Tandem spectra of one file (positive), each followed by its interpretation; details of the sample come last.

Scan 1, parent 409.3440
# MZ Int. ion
79.0541 8 C6H7+
81.0695 136 C6H9+
83.0851 146 C6H11+
91.8678 12
93.0692 9 C7H9+
97.1005 24 C7H13+
107.0484 27 C7H7O+
107.0851 9 C8H11+
109.1007 12 C8H13+
124.0091 7
161.1310 9 C12H17+
271.2059 9 C19H27O+
345.1838 8
409.3438 1000 C29H45O+ (precursor)
Annotation: [M+H]+ of C29H44O; a weak lead is CCC(C=CC(C)C1CCC2C3C(=O)C=C4C=CCCC4(C)C3CCC12C)C(C)C or something close to it. Likely class: Steroids and steroid derivatives. Retention time: 7.2 min.
Chance of each structure for C29H44O [M+H]+: CCC(C=CC(C)C1CCC2C3C(=O)C=C4C=CCCC4(C)C3CCC12C)C(C)C: 0.43; CCC(C=CC(C)C1CCC2C3CC(=O)C4=CC=CCC4(C)C3CCC12C)C(C)C: 0.16; none of these: 0.41

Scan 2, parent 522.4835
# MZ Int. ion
93.0695 32
94.0645 77 C6H8N+
119.0847 33
242.2467 30
250.2518 63 C17H32N+
262.2513 1000 C18H32N+
280.2618 127 C18H34NO+
486.4620 31
504.4754 81 C33H62NO2+
Annotation: Tentatively the lipid Cer 33:2;O2 (C33H63NO3, [M+H]+). Retention time: 6.3 min.

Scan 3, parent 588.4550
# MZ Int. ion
91.8656 6
266.9570 5
348.2487 115 C19H35NNaO3+
354.0033 5
588.4572 1000 C34H63NNaO5+ (precursor)
Annotation: Tentative composition C34H63NNaO5+. Retention time: 7.1 min.
Chance of each structure for C34H63NO5 [M+Na]+: CC(C)CCCCCCCC=CCCC(=O)OC(CCCCCCCCCCCC(C)C)CC(=O)NCC(=O)O: 0.33; none of these: 0.67

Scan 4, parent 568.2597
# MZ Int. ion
81.0694 67 C6H9+
91.0537 75 C7H7+
95.0851 41 C7H11+
102.0545 53 C4H8NO2+
110.0206 52 C3H5NNaO2+
119.0847 63 C9H11+
120.9651 238
131.0842 57 C10H11+
176.9907 82 C3H7NaO5P+
189.9858 52 C3H6NNaO5P+
195.0014 184 C3H9NaO6P+
207.9970 333 C3H8NNaO6P+
212.0708 51
239.0907 42 C12H15O5+
353.3036 74 C22H41O3+
361.2703 106
383.2540 83
401.2621 92
463.2190 445
481.2299 1000
550.2493 43 C26H42NNaO8P+
568.2599 469 C26H44NNaO9P+ (precursor)
Annotation: Probably LPS 20:4, C26H44NO9P, as [M+Na]+. Retention time: 5.6 min.

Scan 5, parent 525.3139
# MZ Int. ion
81.0694 81 C6H9+
83.0851 71 C6H11+
95.0851 107 C7H11+
97.1009 68 C7H13+
98.9837 69 H4O4P+
102.0543 72
109.1006 70 C8H13+
111.1160 40 C8H15+
121.1010 37
155.0094 142 C3H8O5P+
173.0199 40
353.3027 1000 C22H41O3+
489.2955 58 C25H46O7P+
Annotation: Ion C25H50O9P+, likely [M+H]+ of C25H49O9P; structure open. Likely class: Glycerophospholipids. Retention time: 8.1 min.

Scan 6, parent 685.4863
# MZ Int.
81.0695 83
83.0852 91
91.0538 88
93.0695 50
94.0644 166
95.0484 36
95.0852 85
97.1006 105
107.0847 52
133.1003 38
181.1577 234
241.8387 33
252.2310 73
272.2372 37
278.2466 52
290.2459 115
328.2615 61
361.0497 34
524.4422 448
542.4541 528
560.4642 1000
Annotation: Candidate ion formulas, none certain: C37H70N2O7P+ (score 0.13, explains 100%). Retention time: 5.9 min.

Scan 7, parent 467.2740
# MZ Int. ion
81.0698 82 C6H9+
83.0853 45 C6H11+
85.1007 98 C6H13+
95.0849 160 C7H11+
97.1008 44 C7H13+
98.9834 167 H4O4P+
109.1009 72 C8H13+
136.9992 32
155.0094 468 C3H8O5P+
239.2358 32
313.2716 1000 C19H37O3+
313.3085 33
449.2630 133 C22H42O7P+
Annotation: Tentative composition C22H44O8P+. Retention time: 5.4 min.

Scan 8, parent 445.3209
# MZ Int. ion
81.0696 157 C6H9+
97.1009 41 C7H13+
109.1006 41 C8H13+
161.1318 32
167.0538 31
197.0639 31
359.0263 31
409.3441 1000 C29H45O+
445.3210 938 C29H46ClO+ (precursor)
Annotation: Tentative composition C29H46ClO+. Retention time: 6.1 min.

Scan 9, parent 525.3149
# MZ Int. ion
81.0696 69 C6H9+
83.0852 105 C6H11+
93.0696 30
95.0849 118 C7H11+
97.1007 68 C7H13+
98.9837 101 H4O4P+
102.0544 73
107.0849 33
109.1004 74 C8H13+
111.1160 39
121.1003 67 C9H13+
123.1155 31
149.1311 32
155.0090 116 C3H8O5P+
173.0203 33
279.2668 37
326.2755 33
353.2682 30
353.3028 1000 C22H41O3+
489.2959 60 C25H46O7P+
Annotation: Tentatively the lipid LPG 19:1 (C25H49O9P, [M+H]+). Retention time: 5.5 min.

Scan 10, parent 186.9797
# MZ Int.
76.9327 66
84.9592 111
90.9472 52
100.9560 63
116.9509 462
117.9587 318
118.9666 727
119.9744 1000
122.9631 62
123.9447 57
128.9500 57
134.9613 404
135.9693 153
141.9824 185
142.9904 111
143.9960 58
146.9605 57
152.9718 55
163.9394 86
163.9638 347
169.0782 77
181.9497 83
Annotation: Likely inorganic or metal-containing ion. Retention time: 8.1 min.

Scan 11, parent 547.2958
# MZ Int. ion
81.0699 88 C6H9+
83.0853 63 C6H11+
88.0388 45
93.0695 40 C7H9+
95.0854 122 C7H11+
97.1008 47 C7H13+
109.1004 53 C8H13+
176.9912 325 C3H7NaO5P+
195.0017 1000 C3H9NaO6P+
206.9684 34
211.2056 41 C14H27O+
212.2084 70
269.0383 68
285.2411 87 C17H33O3+
286.2454 231
353.3024 367
409.2831 44
455.2512 100
529.2886 59 C25H47NaO8P+
547.2972 792 C25H49NaO9P+ (precursor)
Annotation: Tentatively the lipid LPG 19:1 (C25H49O9P, [M+Na]+). Retention time: 5.9 min.

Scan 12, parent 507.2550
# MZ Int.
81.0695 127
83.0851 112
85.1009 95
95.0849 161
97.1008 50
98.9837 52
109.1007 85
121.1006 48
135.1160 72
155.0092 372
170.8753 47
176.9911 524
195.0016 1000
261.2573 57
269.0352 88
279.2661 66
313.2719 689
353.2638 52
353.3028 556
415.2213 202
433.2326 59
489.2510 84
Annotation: Unassigned. Retention time: 5.5 min.

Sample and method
Mass spectrometer: Q Exactive
Study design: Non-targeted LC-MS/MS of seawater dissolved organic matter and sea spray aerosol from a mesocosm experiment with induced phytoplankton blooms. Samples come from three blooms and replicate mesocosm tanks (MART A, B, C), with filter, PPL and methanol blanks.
Run type: blank
Dataset: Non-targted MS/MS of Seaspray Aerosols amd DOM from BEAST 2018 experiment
